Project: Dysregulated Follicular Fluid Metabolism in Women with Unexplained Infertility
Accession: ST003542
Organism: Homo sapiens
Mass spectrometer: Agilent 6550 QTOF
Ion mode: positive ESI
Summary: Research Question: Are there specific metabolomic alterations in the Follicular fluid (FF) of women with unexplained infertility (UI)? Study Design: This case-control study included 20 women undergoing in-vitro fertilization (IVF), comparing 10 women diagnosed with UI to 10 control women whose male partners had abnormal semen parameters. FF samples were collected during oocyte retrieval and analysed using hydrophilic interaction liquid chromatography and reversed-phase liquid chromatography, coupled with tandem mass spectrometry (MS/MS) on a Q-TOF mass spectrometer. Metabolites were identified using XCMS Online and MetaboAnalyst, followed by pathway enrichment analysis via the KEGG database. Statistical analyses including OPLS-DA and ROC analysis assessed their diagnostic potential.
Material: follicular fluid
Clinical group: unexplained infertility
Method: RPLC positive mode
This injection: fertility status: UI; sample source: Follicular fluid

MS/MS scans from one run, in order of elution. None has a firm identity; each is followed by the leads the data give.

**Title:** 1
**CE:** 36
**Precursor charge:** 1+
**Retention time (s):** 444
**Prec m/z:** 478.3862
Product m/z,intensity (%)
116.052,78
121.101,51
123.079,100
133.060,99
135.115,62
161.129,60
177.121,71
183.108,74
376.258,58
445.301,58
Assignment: Best ion formula, uncertain: C29H52NO4+. Much of the strong signal is not assigned to this ion.

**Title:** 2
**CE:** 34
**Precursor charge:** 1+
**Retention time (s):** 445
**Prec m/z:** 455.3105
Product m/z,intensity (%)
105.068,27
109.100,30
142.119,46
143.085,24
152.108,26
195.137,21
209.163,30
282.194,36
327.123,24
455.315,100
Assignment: Fragments with one fitting formula: 143.085 C11H11+, 109.100 C8H13+.

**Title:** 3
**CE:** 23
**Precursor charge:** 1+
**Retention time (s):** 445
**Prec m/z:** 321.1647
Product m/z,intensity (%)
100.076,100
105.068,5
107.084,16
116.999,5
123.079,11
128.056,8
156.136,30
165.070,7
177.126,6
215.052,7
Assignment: Fragments with one fitting formula: 165.070 C13H9+, 107.084 C8H11+, 100.076 C5H10NO+.

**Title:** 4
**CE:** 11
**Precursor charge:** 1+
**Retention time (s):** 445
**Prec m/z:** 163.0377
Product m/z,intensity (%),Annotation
105.033,11,C7H5O+ loss of C2H2O2
105.068,6,
106.037,6,
109.062,4,
109.100,5,
117.070,5,
120.019,4,
133.028,25,C8H5O2+ loss of CH2O
135.043,18,C8H7O2+ loss of CO
163.037,100,C9H7O3+ (precursor)
Assignment: Likely formula C9H6O3 ([M+H]+, ion C9H7O3+). Estimated probability 0.72.
Structure candidates, most likely first: 4-Methylphthalic anhydride, Cc1ccc2c(c1)C(=O)OC2=O as [M+H]+ (13%); 3-hydroxy-4-methoxy-3H-2-benzofuran-1-one, COc1cccc2c1C(O)OC2=O as [M+H-H2O]+ (5%); 1-benzofuran-2-yl formate, O=COc1cc2ccccc2o1 as [M+H]+ (3%); something else (79%)

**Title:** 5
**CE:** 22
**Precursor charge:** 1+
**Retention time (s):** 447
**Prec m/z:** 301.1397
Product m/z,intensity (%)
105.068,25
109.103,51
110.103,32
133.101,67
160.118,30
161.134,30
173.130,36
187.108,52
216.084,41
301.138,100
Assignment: Best ion formula, uncertain: C16H22NaO4+.

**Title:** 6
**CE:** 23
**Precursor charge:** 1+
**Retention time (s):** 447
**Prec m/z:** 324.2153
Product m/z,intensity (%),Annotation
100.074,4,
123.114,7,
128.058,4,
139.073,6,
148.993,4,
149.023,100,C8H5O3+
150.027,5,
161.120,6,
254.090,5,
291.116,5,
Assignment: Best ion formula, uncertain: C18H30NO4+. Likely class: Benzene and substituted derivatives. Estimated probability 0.81.

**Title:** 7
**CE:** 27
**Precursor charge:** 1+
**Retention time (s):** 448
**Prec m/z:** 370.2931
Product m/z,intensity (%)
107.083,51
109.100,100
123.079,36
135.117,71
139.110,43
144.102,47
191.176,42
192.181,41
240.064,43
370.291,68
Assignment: Fragments with one fitting formula: 144.102 C7H14NO2+, 135.117 C10H15+, 109.100 C8H13+.

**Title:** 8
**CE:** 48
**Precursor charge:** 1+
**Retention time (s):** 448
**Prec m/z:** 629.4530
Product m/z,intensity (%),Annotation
109.065,100,C7H9O+
123.079,31,C8H11O+
145.105,7,
159.116,7,C12H15+
173.130,12,
177.124,10,
199.146,8,C15H19+
245.187,8,
297.220,14,C21H29O+
315.229,31,C21H31O2+
Assignment: Best ion formula, uncertain: C42H61O4+. This scan alone may not settle the call. Estimated probability 0.89.

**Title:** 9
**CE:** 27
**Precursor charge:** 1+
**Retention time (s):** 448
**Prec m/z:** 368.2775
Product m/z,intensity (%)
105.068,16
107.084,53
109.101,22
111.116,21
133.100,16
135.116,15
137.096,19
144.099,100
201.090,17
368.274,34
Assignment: Best ion formula, uncertain: C21H38NO4+.

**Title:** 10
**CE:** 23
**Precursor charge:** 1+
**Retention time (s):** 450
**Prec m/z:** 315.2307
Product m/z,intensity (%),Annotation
107.085,4,C8H11+
109.065,100,C7H9O+
109.103,5,
109.121,4,
123.080,8,C8H11O+
133.100,3,
315.231,13,C21H31O2+ (precursor)
Assignment: [M+H]+ of C21H30O2; best candidate, uncertain: progesterone, CC(=O)C1CCC2C3CCC4=CC(=O)CCC4(C)C3CCC12C. Likely class: Steroids and steroid derivatives. Estimated probability 0.59.
Structure candidates for C21H30O2 [M+H]+, most likely first: progesterone, CC(=O)C1CCC2C3CCC4=CC(=O)CCC4(C)C3CCC12C (59%); C=C1CCC(O)CC1=CC=C1CCCC2(C)C(C(C)=O)CCC12 (8%); CC(=O)C1CCC2C1CCC1(C)C2CCC2=CC(=O)CCC21C (7%); CC(C)C12CCC3C(CCC4=CC(=O)CCC43C)C1CCC2=O (4%); something else (22%)

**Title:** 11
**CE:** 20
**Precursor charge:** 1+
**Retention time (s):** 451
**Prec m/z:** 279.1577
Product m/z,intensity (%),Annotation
121.027,3,
149.023,100,C8H5O3+
150.027,4,
Assignment: [M+H]+ of C16H22O4; a weak lead is Dibutyl phthalate, CCCCOC(=O)c1ccccc1C(=O)OCCCC or something close to it. Likely class: Benzene and substituted derivatives. Estimated probability 0.52.
Structure candidates for C16H22O4 [M+H]+, most likely first: Dibutyl phthalate, CCCCOC(=O)c1ccccc1C(=O)OCCCC (52%); Diisobutyl phthalate, CC(C)COC(=O)c1ccccc1C(=O)OCC(C)C (15%); MEHP, CCCCC(CC)COC(=O)c1ccccc1C(=O)O (3%); something else (30%)

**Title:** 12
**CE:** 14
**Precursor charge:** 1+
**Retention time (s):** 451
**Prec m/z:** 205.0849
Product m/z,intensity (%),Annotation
107.083,8,
121.027,9,
145.100,4,
149.022,100,C8H5O3+ loss of C4H8
154.073,4,
191.140,4,
Assignment: The ion is C12H13O3+. Estimated probability 0.99.
Structure candidates for C12H14O4 [M+H-H2O]+, most likely first: Diethyl phthalate, CCOC(=O)c1ccccc1C(=O)OCC (21%); something else (79%)

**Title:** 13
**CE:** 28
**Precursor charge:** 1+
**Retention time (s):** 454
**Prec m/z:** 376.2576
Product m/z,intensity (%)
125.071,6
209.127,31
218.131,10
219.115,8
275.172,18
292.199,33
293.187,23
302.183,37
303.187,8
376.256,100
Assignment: Best ion formula, uncertain: C21H34N3O3+. This scan alone may not settle the call.

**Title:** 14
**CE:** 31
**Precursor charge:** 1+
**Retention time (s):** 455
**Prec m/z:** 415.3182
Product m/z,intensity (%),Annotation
105.068,25,
109.101,30,C8H13+
119.084,100,C9H11+
133.100,49,C10H13+
145.101,24,C11H13+
147.115,24,C11H15+
149.133,19,C11H17+
159.114,30,
161.131,21,C12H17+
213.162,20,C16H21+
Assignment: The ion is C27H43O3+. This scan alone may not settle the call. Estimated probability 0.95.

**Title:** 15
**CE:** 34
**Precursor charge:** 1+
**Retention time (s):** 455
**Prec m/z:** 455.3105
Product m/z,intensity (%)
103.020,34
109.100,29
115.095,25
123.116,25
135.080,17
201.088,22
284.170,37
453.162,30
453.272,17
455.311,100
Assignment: Fragments with one fitting formula: 135.080 C9H11O+, 123.116 C9H15+, 109.100 C8H13+.
